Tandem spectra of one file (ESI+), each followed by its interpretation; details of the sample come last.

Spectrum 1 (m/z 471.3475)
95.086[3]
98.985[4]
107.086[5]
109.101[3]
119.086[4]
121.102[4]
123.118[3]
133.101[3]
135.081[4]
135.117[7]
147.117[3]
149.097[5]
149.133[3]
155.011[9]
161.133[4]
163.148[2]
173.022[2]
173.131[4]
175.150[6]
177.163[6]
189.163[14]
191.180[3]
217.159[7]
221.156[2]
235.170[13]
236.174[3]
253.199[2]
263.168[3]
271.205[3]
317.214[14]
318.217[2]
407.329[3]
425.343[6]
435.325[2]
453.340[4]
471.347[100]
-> Likely enoxolone, CC1(C(=O)O)CCC2(C)CCC3(C)C(=CC(=O)C4C5(C)CCC(O)C(C)(C)C5CCC43C)C2C1 (C30H46O4, [M+H]+). Elutes at 446 s.

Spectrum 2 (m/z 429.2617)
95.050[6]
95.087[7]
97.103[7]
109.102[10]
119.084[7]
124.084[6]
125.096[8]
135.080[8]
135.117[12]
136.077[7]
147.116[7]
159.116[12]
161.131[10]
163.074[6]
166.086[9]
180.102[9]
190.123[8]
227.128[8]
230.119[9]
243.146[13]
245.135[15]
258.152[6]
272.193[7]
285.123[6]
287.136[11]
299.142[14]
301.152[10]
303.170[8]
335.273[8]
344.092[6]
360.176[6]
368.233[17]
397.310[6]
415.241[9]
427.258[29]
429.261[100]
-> Best ion formula, uncertain: C24H38NaO5+. Elutes at 329 s.

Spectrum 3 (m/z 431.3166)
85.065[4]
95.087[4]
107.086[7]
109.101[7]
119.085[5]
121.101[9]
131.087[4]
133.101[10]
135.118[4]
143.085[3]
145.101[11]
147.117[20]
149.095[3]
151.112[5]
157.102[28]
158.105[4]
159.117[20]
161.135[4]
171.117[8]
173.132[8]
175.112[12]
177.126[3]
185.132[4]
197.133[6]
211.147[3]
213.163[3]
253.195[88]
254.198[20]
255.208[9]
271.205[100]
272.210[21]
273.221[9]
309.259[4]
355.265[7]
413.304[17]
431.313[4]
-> Ion C27H43O4+, likely [M+H]+ of C27H42O4; structure open. Class: Steroids and steroid derivatives. Elutes at 438 s.
Assigned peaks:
431.313: C27H43O4+ (precursor)
355.265: C24H35O2+ loss of C3H8O2
253.195: C19H25+ loss of C8H18O4
197.133: C15H17+
175.112: C12H15O+
171.117: C13H15+
159.117: C12H15+
157.102: C12H13+
151.112: C10H15O+
147.117: C11H15+
145.101: C11H13+
135.118: C10H15+
121.101: C9H13+
119.085: C9H11+
109.101: C8H13+
107.086: C8H11+

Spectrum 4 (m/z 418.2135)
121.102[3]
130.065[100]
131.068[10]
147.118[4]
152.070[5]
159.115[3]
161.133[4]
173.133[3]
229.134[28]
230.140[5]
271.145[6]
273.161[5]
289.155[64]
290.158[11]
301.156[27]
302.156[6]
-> Ion C25H28N3O3+, likely [M+H]+ of C25H27N3O3; structure open. Elutes at 360 s.
Assigned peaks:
301.156: C17H21N2O3+ loss of C8H7N
289.155: C16H21N2O3+ loss of C9H7N
273.161: C16H21N2O2+ loss of C9H7NO
271.145: C16H19N2O2+ loss of C9H9NO
229.134: C14H17N2O+ loss of C11H11NO2
152.070: C8H10NO2+
130.065: C9H8N+

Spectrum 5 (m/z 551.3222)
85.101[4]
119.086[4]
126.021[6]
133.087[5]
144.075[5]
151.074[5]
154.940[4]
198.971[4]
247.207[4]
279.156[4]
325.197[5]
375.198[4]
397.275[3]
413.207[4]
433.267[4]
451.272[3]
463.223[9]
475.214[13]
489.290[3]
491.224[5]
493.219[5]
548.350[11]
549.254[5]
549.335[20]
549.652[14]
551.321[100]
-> By mass alone: 119.086 C9H11+, 85.101 C6H13+. No confident formula. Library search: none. Elutes at 448 s.

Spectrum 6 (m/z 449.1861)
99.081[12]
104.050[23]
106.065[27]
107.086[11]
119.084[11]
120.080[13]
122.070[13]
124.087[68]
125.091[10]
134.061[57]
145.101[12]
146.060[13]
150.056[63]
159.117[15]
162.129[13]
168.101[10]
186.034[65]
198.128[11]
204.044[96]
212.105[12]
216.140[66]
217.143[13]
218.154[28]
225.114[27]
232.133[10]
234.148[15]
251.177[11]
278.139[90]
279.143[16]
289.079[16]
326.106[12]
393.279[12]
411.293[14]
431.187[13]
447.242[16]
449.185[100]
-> Ion C21H29N4O5S+, likely [M+H]+ of C21H28N4O5S; structure open. This scan alone may not settle the call. Elutes at 332 s.
Assigned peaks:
449.185: C21H29N4O5S+ (precursor)
278.139: C15H20NO4+ loss of C6H9N3OS
251.177: C14H23N2O2+ loss of C7H6N2O3S
232.133: C12H16N4O+•
225.114: C13H13N4+
218.154: C14H20NO+
216.140: C14H18NO+
204.044: C6H10N3O3S+
198.128: C14H16N+
168.101: C7H12N4O+•
162.129: C11H16N+
159.117: C12H15+
150.056: C8H8NO2+
146.060: C9H8NO+
145.101: C11H13+
134.061: C8H8NO+
124.087: C6H10N3+
120.080: C8H10N+
107.086: C8H11+
106.065: C7H8N+
104.050: C7H6N+
99.081: C6H11O+

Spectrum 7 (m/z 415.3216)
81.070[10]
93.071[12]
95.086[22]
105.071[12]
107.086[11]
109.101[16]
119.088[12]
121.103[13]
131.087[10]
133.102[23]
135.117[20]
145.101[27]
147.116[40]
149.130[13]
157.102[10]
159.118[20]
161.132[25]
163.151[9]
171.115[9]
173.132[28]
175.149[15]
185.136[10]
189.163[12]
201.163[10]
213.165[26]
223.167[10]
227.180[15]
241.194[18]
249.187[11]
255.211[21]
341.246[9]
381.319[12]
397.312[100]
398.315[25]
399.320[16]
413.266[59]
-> Likely trihydroxycholestanoic acid, CC(CCCC(C)C1CCC2C3C(O)CC4CC(O)CCC4(C)C3CC(O)C12C)C(=O)O or a close isomer (C27H46O5, [M+H-2H2O]+). Class: Steroids and steroid derivatives. Elutes at 357 s.
Assigned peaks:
397.312: C27H41O2+ loss of H2O
255.211: C19H27+ loss of C8H16O3
227.180: C17H23+ loss of C10H20O3
213.165: C16H21+
175.149: C13H19+
173.132: C13H17+
161.132: C12H17+
157.102: C12H13+
147.116: C11H15+
145.101: C11H13+
135.117: C10H15+
133.102: C10H13+
131.087: C10H11+
109.101: C8H13+
107.086: C8H11+
105.071: C8H9+
95.086: C7H11+
93.071: C7H9+
81.070: C6H9+
Candidates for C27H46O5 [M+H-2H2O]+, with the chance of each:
0.13 trihydroxycholestanoic acid, CC(CCCC(C)C1CCC2C3C(O)CC4CC(O)CCC4(C)C3CC(O)C12C)C(=O)O
0.06 CC(CCCC(C)C1CC(O)C2C3C(O)CC4CC(O)CCC4(C)C3CCC12C)C(=O)O
0.04 CCC1C(O)C2C(CC(O)C3(C)C(C(C)CC(C)C(=O)O)CCC23)C2(C)CCC(O)CC12
0.77 something else

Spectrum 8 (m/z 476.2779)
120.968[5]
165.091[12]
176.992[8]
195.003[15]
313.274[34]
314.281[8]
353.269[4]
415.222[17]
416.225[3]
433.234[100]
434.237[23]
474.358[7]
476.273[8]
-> Tentatively the lipid LPE 16:0 (C21H44NO7P, [M+Na]+). Elutes at 419 s.
Assigned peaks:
476.273: C21H44NNaO7P+ (precursor)
433.234: C19H39NaO7P+ loss of C2H5N
415.222: C19H37NaO6P+ loss of C2H7NO
313.274: C19H37O3+ loss of C2H7NNaO4P
195.003: C3H9NaO6P+
176.992: C3H7NaO5P+
165.091: C10H13O2+

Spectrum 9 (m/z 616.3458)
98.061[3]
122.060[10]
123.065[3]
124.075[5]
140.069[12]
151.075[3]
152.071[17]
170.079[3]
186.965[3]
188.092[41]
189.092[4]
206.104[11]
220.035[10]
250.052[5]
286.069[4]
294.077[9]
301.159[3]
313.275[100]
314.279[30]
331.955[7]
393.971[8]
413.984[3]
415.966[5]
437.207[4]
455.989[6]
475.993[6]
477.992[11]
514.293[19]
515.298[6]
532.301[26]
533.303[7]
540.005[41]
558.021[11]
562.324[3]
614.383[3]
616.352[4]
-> Ion C27H55NO12P+, likely [M+H]+ of C27H54NO12P; structure open. Class: Glycerophospholipids. Elutes at 410 s.
Assigned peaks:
616.352: C27H55NO12P+ (precursor)
514.293: C26H45NO7P+ loss of CH10O5
313.275: C19H37O3+
250.052: C15H8NO3+
188.092: C8H14NO4+
152.071: C8H10NO2+
124.075: C7H10NO+
122.060: C7H8NO+
Candidates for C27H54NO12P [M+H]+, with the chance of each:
0.41 CCCCCCCCCCCCCCCC(=O)OCC(O)COP(=O)(O)OCCNCC1(O)OCC(O)C(O)C1O
0.13 CCCCCCCCCCCCCCCC(=O)OC(CO)COP(=O)(O)OCCNCC1(O)OCC(O)C(O)C1O
0.46 something else

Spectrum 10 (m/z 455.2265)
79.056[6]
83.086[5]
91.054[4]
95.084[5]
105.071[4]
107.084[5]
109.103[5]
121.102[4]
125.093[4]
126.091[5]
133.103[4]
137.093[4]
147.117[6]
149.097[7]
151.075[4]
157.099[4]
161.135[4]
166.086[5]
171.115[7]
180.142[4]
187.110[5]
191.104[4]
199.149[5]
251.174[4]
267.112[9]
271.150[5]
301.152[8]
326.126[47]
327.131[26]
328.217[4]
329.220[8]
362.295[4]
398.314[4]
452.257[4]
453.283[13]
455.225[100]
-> Best ion formula, uncertain: C21H36NaO9+. This scan alone may not settle the call. Elutes at 329 s.

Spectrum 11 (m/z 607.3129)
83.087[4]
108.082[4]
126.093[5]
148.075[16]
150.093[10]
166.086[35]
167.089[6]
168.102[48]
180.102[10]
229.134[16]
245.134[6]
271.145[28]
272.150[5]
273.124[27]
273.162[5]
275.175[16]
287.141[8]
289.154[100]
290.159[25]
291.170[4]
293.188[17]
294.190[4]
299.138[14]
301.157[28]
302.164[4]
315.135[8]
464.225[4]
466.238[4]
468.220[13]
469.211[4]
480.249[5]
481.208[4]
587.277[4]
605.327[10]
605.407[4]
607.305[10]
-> Best ion formula, uncertain: C33H43N4O7+. Elutes at 338 s.
Assigned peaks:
469.211: C24H29N4O6+ loss of C9H14O
468.220: C30H30NO4+ loss of C3H13N3O3
466.238: C31H32NO3+ loss of C2H11N3O4
464.225: C31H30NO3+ loss of C2H13N3O4
315.135: C17H19N2O4+
301.157: C17H21N2O3+
299.138: C14H21NO6+•
293.188: C16H25N2O3+
275.175: C16H23N2O2+
273.124: C15H17N2O3+
271.145: C16H19N2O2+
245.134: C19H17+
229.134: C14H17N2O+
180.102: C10H14NO2+
168.102: C9H14NO2+
166.086: C9H12NO2+
150.093: C9H12NO+
148.075: C7H8N4+•
126.093: C7H12NO+
108.082: C7H10N+

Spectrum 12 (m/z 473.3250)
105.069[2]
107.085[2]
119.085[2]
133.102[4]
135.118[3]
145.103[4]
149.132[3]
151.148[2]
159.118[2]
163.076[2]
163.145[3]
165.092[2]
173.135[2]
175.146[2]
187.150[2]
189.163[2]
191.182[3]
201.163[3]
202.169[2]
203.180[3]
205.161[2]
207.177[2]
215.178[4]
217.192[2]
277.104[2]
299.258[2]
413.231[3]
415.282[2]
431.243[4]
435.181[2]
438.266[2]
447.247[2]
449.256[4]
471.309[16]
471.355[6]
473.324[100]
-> Best ion formula, uncertain: C27H46NaO5+. This scan alone may not settle the call. Elutes at 401 s.

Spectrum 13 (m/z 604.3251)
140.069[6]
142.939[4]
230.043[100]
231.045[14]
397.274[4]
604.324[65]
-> Candidate ion formulas, none certain: C34H47NNaO7+ (65% of fragment height). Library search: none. Elutes at 424 s.

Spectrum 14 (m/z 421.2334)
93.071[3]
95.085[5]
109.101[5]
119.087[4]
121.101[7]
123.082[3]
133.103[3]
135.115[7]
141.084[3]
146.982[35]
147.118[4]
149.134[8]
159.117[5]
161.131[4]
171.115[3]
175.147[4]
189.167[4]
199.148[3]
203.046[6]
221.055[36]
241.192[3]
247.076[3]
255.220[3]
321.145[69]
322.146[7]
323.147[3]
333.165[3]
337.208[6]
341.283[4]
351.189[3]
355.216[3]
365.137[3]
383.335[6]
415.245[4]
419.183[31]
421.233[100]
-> Tentatively Tri(butoxyethyl)phosphate, CCCCOCCOP(=O)(OCCOCCCC)OCCOCCCC (C18H39O7P, [M+Na]+). Class: Organic phosphoric acids and derivatives. Elutes at 443 s.
Assigned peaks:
421.233: C18H39NaO7P+ (precursor)
321.145: C12H27NaO6P+ loss of C6H12O
221.055: C6H15NaO5P+
159.117: C12H15+
147.118: C11H15+
146.982: C2H5NaO4P+
121.101: C9H13+
109.101: C8H13+
95.085: C7H11+
Candidates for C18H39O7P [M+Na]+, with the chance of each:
0.63 Tri(butoxyethyl)phosphate, CCCCOCCOP(=O)(OCCOCCCC)OCCOCCCC
0.37 something else

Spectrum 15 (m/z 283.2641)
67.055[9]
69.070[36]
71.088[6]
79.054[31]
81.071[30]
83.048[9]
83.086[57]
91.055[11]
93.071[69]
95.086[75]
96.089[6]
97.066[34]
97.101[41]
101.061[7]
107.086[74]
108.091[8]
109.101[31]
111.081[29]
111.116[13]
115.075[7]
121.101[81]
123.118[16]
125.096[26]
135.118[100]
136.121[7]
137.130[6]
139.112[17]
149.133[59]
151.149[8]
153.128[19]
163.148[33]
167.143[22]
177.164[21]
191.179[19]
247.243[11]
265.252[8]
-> Ion C18H35O2+, likely [M+H]+ of C18H34O2; structure open. Class: Fatty Acyls. Elutes at 462 s.
Assigned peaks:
247.243: C18H31+ loss of 2 H2O
167.143: C11H19O+ loss of C7H16O
153.128: C10H17O+ loss of C8H18O
151.149: C11H19+ loss of C7H16O2
149.133: C11H17+ loss of C7H18O2
139.112: C9H15O+ loss of C9H20O
135.118: C10H15+ loss of C8H20O2
125.096: C8H13O+ loss of C10H22O
123.118: C9H15+ loss of C9H20O2
121.101: C9H13+ loss of C9H22O2
115.075: C6H11O2+ loss of C12H24
111.081: C7H11O+ loss of C11H24O
109.101: C8H13+ loss of C10H22O2
107.086: C8H11+ loss of C10H24O2
101.061: C5H9O2+ loss of C13H26
97.101: C7H13+ loss of C11H22O2
97.066: C6H9O+ loss of C12H26O
95.086: C7H11+ loss of C11H24O2
93.071: C7H9+ loss of C11H26O2
91.055: C7H7+ loss of C11H28O2
83.086: C6H11+
81.071: C6H9+
79.054: C6H7+
69.070: C5H9+
67.055: C5H7+

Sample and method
Organism: Homo sapiens
Instrument: maXis
Study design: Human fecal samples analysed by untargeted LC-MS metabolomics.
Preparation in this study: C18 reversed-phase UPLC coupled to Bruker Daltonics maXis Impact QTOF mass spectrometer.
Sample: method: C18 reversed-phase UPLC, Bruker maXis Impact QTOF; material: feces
Study: ONR - Human- QTOF
Tags: human, fecal
